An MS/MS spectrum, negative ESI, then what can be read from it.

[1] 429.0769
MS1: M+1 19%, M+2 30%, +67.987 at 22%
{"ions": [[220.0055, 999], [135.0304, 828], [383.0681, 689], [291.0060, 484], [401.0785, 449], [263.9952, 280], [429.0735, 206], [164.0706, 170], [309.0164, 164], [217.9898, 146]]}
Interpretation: Tentative composition C14H16F3N2O10-. Another ion of the same compound would help confirm this. It comes off at 266 s. Energy setting: 35.
Peak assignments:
164.0706 C9H10NO2-
383.0681 C13H14F3N2O8- (loss of CH2O2)
401.0785 C13H16F3N2O9- (loss of CO)
429.0735 precursor

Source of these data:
Sample origin: Homo sapiens
Instrument: Thermo Fusion Tribrid Orbitrap
Study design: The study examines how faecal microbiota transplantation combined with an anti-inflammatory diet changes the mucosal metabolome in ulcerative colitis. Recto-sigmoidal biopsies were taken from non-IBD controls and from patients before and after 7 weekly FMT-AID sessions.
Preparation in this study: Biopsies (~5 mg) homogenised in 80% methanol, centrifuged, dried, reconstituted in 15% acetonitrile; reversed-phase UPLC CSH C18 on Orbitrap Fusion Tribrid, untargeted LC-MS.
Clinical group: non-IBD control
Treatment: none (non-IBD control)
Material: colon biopsy
This injection: factor: Control
Dataset: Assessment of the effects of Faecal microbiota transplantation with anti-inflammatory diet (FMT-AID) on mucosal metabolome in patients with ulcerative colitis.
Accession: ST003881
